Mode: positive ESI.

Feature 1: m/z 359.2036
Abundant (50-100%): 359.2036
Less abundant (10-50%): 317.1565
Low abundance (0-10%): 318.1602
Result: C16H32NaO7+; most likely C16H32O7 as [M+Na]+. No structure assigned. A better scan would help confirm this. It comes off at 188 s.
Peak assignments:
m/z 317.1565 C13H26NaO7+
m/z 359.2036 precursor
Structure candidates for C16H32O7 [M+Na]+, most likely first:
20% C=CCOCCOCCOCCOCCOCCOCCOC
80% none of these

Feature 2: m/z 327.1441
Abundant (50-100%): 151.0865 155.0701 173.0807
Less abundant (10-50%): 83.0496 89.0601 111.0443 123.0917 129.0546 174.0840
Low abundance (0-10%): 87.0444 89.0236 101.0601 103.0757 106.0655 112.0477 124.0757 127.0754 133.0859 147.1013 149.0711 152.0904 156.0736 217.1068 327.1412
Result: Ion formula probably C14H24NaO7+. This ion alone may not settle the call. It comes off at 190 s.
Peak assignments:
m/z 83.0496 C5H7O+
m/z 89.0601 C4H9O2+
m/z 101.0601 C5H9O2+
m/z 103.0757 C5H11O2+
m/z 111.0443 C6H7O2+
m/z 127.0754 C7H11O2+
m/z 129.0546 C6H9O3+
m/z 327.1412 precursor

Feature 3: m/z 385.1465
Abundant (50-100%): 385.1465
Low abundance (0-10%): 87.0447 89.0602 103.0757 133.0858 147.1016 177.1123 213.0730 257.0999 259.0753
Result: [M+Na]+ of C16H26O9; best candidate, uncertain: O=C(O)CCCCC(=O)OCCOCCOC(=O)CCCCC(=O)O. Likely class: Carboxylic acids and derivatives. This ion alone may not settle the call. It comes off at 189 s.
Peak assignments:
m/z 87.0447 C4H7O2+
m/z 89.0602 C4H9O2+
m/z 103.0757 C5H11O2+
m/z 147.1016 C7H15O3+
m/z 177.1123 C8H17O4+
m/z 213.0730 C8H14NaO5+
m/z 385.1465 precursor

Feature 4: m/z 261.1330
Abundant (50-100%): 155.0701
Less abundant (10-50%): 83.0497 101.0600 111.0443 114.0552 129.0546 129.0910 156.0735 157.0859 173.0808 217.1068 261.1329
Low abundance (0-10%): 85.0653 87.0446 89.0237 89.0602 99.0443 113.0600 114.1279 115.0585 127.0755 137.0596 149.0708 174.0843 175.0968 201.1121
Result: Ion formula probably C12H21O6+. It comes off at 186 s.
Peak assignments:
m/z 83.0497 C5H7O+
m/z 89.0602 C4H9O2+
m/z 101.0600 C5H9O2+
m/z 111.0443 C6H7O2+
m/z 127.0755 C7H11O2+
m/z 129.0546 C6H9O3+
m/z 129.0910 C7H13O2+
m/z 157.0859 C8H13O3+
m/z 175.0968 C8H15O4+
m/z 201.1121 C10H17O4+
m/z 261.1329 precursor

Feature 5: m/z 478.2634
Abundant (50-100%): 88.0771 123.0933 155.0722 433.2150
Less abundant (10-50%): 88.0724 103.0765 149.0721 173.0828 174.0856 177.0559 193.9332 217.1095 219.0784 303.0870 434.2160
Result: Ion formula probably C22H40NO10+. This ion alone may not settle the call. It comes off at 192 s.

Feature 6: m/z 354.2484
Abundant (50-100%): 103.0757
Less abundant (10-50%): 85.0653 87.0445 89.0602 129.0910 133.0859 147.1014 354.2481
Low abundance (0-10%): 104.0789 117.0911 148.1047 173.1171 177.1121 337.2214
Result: C16H36NO7+; most likely C16H32O7 as [M+NH4]+. No structure assigned. Likely class: Organooxygen compounds. It comes off at 187 s.
Peak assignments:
m/z 85.0653 C5H9O+
m/z 87.0445 C4H7O2+
m/z 89.0602 C4H9O2+
m/z 103.0757 C5H11O2+
m/z 129.0910 C7H13O2+
m/z 147.1014 C7H15O3+
m/z 173.1171 C9H17O3+
m/z 354.2481 precursor

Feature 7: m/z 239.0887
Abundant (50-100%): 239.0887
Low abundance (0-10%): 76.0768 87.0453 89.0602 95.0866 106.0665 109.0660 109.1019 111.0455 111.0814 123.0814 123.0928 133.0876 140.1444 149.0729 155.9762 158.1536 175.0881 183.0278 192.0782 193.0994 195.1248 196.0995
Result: [M+Na]+ of C10H16O5; best candidate, uncertain: Lactone G (AA-DEG), O=C1CCCCC(=O)OCCOCCO1. This ion alone may not settle the call. It comes off at 188 s.
Peak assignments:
m/z 87.0453 C4H7O2+
m/z 89.0602 C4H9O2+
m/z 95.0866 C7H11+
m/z 109.0660 C7H9O+
m/z 109.1019 C8H13+
m/z 111.0455 C6H7O2+
m/z 111.0814 C7H11O+
m/z 123.0814 C8H11O+
m/z 183.0278 C6H8NaO5+
m/z 239.0887 precursor

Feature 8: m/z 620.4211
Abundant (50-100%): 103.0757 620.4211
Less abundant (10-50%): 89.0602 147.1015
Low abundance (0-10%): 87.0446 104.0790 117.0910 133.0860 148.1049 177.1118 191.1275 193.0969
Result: C28H62NO13+; most likely C28H58O13 as [M+NH4]+. No structure assigned. Likely class: Organooxygen compounds. It comes off at 189 s.
Peak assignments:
m/z 89.0602 C4H9O2+
m/z 103.0757 C5H11O2+
m/z 147.1015 C7H15O3+
m/z 620.4211 precursor
Structure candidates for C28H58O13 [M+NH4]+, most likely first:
30% COCCOCCOCCOCCOCCOCCOCCOCCOCCOCCOCCOCCOC(C)C
13% CCCOCCOCCOCCOCCOCCOCCOCCOCCOCCOCCOCCOCCOC
5% CCOCCOCCOCCOCCOCCOCCOCCOCCOCCOCCOCCOCCOCC
52% none of these

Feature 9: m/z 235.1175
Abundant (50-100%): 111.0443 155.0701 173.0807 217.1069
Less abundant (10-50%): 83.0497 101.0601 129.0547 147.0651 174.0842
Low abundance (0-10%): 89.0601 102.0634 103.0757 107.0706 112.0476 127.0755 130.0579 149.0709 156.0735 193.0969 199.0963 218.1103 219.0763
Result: Tentatively 6-[2-(2-hydroxyethoxy)ethoxy]-6-oxohexanoic acid, O=C(O)CCCCC(=O)OCCOCCO or a related isomer (C10H18O6, [M+H]+). Likely class: Hydroxy acids and derivatives. It comes off at 188 s.
Peak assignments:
m/z 83.0497 C5H7O+
m/z 89.0601 C4H9O2+
m/z 101.0601 C5H9O2+
m/z 103.0757 C5H11O2+
m/z 107.0706 C4H11O3+
m/z 111.0443 C6H7O2+
m/z 129.0547 C6H9O3+
m/z 147.0651 C6H11O4+
m/z 199.0963 C10H15O4+
Structure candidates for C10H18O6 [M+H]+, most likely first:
33% 6-[2-(2-hydroxyethoxy)ethoxy]-6-oxohexanoic acid, O=C(O)CCCCC(=O)OCCOCCO
18% bis(2-hydroxyethyl) hexanedioate, O=C(CCCCC(=O)OCCO)OCCO
49% none of these

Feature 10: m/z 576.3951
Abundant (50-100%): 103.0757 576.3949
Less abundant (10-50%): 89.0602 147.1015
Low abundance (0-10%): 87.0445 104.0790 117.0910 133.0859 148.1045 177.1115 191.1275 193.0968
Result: C26H58NO12+; most likely C26H54O12 as [M+NH4]+. No structure assigned. Likely class: Organooxygen compounds. It comes off at 185 s.
Peak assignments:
m/z 89.0602 C4H9O2+
m/z 103.0757 C5H11O2+
m/z 147.1015 C7H15O3+
m/z 576.3949 precursor
Structure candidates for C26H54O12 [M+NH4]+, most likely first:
47% COCCOCCOCCOCCOCCOCCOCCOCCOCCOCCOCCOC(C)C
10% CCCOCCOCCOCCOCCOCCOCCOCCOCCOCCOCCOCCOC
3% CCOCCOCCOCCOCCOCCOCCOCCOCCOCCOCCOCCOCC
40% none of these

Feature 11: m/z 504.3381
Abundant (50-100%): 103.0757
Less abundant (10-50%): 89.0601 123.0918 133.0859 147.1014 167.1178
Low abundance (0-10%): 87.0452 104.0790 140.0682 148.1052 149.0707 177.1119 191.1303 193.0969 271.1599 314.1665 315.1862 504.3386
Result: C22H50NO11+; most likely C22H46O11 as [M+NH4]+. No structure assigned. Likely class: Organooxygen compounds. It comes off at 184 s.
Peak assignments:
m/z 89.0601 C4H9O2+
m/z 103.0757 C5H11O2+
m/z 147.1014 C7H15O3+
m/z 177.1119 C8H17O4+
m/z 504.3386 precursor
Structure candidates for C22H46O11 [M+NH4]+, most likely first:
27% COCCOCCOCCOCCOCCOCCOCCOCCOCCOCCOC
73% none of these

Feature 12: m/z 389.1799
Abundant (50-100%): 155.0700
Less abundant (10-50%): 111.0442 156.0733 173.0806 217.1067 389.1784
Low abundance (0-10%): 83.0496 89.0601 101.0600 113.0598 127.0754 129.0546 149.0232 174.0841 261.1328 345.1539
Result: [M+H]+ of C18H28O9; best candidate, uncertain: 1,4,7,14,17-pentaoxacyclotricosane-8,13,18,23-tetrone, O=C1CCCCC(=O)OCCOC(=O)CCCCC(=O)OCCOCCO1. It comes off at 191 s.
Peak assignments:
m/z 83.0496 C5H7O+
m/z 101.0600 C5H9O2+
m/z 111.0442 C6H7O2+
m/z 127.0754 C7H11O2+
m/z 129.0546 C6H9O3+
m/z 149.0232 C8H5O3+
m/z 345.1539 C16H25O8+
m/z 389.1784 precursor
Structure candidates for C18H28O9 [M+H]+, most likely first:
65% 1,4,7,14,17-pentaoxacyclotricosane-8,13,18,23-tetrone, O=C1CCCCC(=O)OCCOC(=O)CCCCC(=O)OCCOCCO1
35% none of these

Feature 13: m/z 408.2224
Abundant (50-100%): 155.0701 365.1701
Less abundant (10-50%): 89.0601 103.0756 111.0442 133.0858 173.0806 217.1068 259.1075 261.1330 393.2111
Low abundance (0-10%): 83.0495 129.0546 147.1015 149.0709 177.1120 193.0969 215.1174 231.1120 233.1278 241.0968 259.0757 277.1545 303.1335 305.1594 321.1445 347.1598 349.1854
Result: Fragments with one fitting formula: 89.0601 C4H9O2+. Candidate ion formulas, none certain: C18H34NO9+ (90% of fragment height). It comes off at 190 s.

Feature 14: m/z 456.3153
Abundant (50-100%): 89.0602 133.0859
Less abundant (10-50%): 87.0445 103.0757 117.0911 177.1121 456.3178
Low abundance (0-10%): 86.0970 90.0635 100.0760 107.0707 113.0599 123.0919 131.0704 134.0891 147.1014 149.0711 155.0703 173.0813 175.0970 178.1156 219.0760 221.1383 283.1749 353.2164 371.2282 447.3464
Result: Ion formula probably C21H46NO9+. It comes off at 191 s.
Peak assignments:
m/z 87.0445 C4H7O2+
m/z 89.0602 C4H9O2+
m/z 103.0757 C5H11O2+
m/z 113.0599 C6H9O2+
m/z 117.0911 C6H13O2+
m/z 131.0704 C6H11O3+
m/z 147.1014 C7H15O3+
m/z 175.0970 C8H15O4+
m/z 177.1121 C8H17O4+
m/z 456.3178 precursor

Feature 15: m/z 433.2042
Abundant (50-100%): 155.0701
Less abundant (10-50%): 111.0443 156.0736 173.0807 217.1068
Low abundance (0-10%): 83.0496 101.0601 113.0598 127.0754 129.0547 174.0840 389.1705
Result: [M+H]+ of C20H32O10; best candidate, uncertain: 1,4,7,14,17,20-hexaoxacyclohexacosane-8,13,21,26-tetrone, O=C1CCCCC(=O)OCCOCCOC(=O)CCCCC(=O)OCCOCCO1. Likely class: Carboxylic acids and derivatives. It comes off at 189 s.
Peak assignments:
m/z 83.0496 C5H7O+
m/z 111.0443 C6H7O2+
m/z 127.0754 C7H11O2+
m/z 129.0547 C6H9O3+
Structure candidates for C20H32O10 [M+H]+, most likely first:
67% 1,4,7,14,17,20-hexaoxacyclohexacosane-8,13,21,26-tetrone, O=C1CCCCC(=O)OCCOCCOC(=O)CCCCC(=O)OCCOCCO1
33% none of these

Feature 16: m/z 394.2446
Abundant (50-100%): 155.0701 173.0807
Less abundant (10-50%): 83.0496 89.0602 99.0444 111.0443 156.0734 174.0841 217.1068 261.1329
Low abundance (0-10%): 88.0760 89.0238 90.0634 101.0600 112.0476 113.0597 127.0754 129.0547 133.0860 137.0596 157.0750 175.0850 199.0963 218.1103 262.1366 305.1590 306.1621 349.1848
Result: Ion formula probably C18H36NO8+. A better scan would help confirm this. It comes off at 191 s.
Peak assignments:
m/z 83.0496 C5H7O+
m/z 89.0602 C4H9O2+
m/z 99.0444 C5H7O2+
m/z 101.0600 C5H9O2+
m/z 111.0443 C6H7O2+
m/z 127.0754 C7H11O2+
m/z 129.0547 C6H9O3+
m/z 137.0596 C8H9O2+
m/z 261.1329 C12H21O6+
m/z 305.1590 C14H25O7+

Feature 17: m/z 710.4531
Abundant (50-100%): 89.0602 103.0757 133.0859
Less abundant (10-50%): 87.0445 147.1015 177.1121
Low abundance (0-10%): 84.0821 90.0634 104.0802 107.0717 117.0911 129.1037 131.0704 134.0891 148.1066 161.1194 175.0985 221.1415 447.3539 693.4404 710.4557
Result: [M+NH4]+ of C31H64O16; best candidate, uncertain: COCCOCCOCCOCCOCCOCCOCCOCCOCCOCCOCCOCCOCCOCCOCCO. Likely class: Organooxygen compounds. It comes off at 186 s.
Peak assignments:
m/z 87.0445 C4H7O2+
m/z 89.0602 C4H9O2+
m/z 103.0757 C5H11O2+
m/z 117.0911 C6H13O2+
m/z 131.0704 C6H11O3+
m/z 147.1015 C7H15O3+
m/z 177.1121 C8H17O4+
m/z 710.4557 precursor
Structure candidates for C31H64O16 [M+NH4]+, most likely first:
62% COCCOCCOCCOCCOCCOCCOCCOCCOCCOCCOCCOCCOCCOCCOCCO
38% none of these

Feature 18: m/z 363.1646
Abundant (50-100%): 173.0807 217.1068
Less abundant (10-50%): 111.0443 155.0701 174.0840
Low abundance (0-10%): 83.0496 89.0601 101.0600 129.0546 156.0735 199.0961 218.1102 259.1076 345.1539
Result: [M+H]+ of C16H26O9; best candidate, uncertain: O=C(O)CCCCC(=O)OCCOCCOC(=O)CCCCC(=O)O. Likely class: Carboxylic acids and derivatives. It comes off at 189 s.
Peak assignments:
m/z 83.0496 C5H7O+
m/z 101.0600 C5H9O2+
m/z 111.0443 C6H7O2+
m/z 129.0546 C6H9O3+
Structure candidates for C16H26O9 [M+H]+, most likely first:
57% O=C(O)CCCCC(=O)OCCOCCOC(=O)CCCCC(=O)O
43% none of these

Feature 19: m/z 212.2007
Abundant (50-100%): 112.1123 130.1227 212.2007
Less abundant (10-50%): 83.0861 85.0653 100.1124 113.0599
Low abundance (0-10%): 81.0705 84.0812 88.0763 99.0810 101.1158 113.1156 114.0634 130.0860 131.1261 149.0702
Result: C13H26NO+; most likely C13H25NO as [M+H]+. No structure assigned. It comes off at 187 s.
Peak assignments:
m/z 81.0705 C6H9+
m/z 83.0861 C6H11+
m/z 85.0653 C5H9O+
m/z 88.0763 C4H10NO+
m/z 100.1124 C6H14N+
m/z 112.1123 C7H14N+
m/z 130.1227 C7H16NO+
m/z 212.2007 precursor

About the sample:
Organism: Homo sapiens
MS platform: Q Exactive
Preparation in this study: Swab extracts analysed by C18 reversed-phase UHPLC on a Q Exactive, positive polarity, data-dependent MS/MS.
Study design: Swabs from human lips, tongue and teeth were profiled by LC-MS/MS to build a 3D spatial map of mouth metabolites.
Method: C18 RP-UHPLC, Q Exactive, positive mode
Material: mouth swab
Title: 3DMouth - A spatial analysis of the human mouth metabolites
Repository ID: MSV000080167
